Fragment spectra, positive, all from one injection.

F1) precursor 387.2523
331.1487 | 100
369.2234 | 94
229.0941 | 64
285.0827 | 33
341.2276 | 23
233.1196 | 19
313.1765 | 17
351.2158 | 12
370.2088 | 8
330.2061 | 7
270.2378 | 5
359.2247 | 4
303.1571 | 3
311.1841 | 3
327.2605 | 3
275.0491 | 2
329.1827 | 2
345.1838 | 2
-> Tentative composition C24H35O4+. A better scan would help confirm this. Some main peaks are unassigned, so the spectrum may be mixed. Elutes at 18.8 min.

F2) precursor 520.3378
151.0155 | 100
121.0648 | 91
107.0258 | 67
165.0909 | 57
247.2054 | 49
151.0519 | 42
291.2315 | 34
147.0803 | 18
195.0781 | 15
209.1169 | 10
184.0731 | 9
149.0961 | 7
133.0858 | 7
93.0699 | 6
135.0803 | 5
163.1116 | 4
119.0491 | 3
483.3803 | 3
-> Tentative formulas, best first: C26H51NO7P+ (97% of fragment height). If right, neutral C26H50NO7P, [M+H]+. If C26H51NO7P+: peaks explained: 291.2315 C19H31O2+, 247.2054 C17H27O+, 209.1169 C12H17O3+, 195.0781 C7H16O4P+, 184.0731 C5H15NO4P+, 165.0909 C10H13O2+, 163.1116 C11H15O+, 151.0519 C5H12O3P+, 151.0155 C4H8O4P+, 149.0961 C10H13O+, 147.0803 C10H11O+, 135.0803 C9H11O+, 121.0648 C8H9O+, 93.0699 C7H9+. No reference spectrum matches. Elutes at 18.7 min.

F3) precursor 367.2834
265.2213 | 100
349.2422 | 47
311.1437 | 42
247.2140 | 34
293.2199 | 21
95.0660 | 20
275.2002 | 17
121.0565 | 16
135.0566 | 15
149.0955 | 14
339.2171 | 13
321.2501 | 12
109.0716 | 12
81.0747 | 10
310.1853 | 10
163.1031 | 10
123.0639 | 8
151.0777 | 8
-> Tentative composition C22H39O4+. A better scan would help confirm this. Some main peaks are unassigned, so the spectrum may be mixed. Elutes at 18.8 min.

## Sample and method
Source: Homo sapiens
Instrument: LTQ Orbitrap Velos
Preparation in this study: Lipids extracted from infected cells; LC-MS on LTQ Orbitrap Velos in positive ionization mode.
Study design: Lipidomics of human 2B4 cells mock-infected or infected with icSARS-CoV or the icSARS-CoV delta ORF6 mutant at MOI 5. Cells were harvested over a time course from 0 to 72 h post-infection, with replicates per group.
This injection: material: cells; time: 12 h post-infection; strain: 2B4; dose: MOI 5; treatment: icSARS-CoV delta ORF6 mutant infection; method: lipidomics, positive ionization, LTQ Orbitrap Velos
Study: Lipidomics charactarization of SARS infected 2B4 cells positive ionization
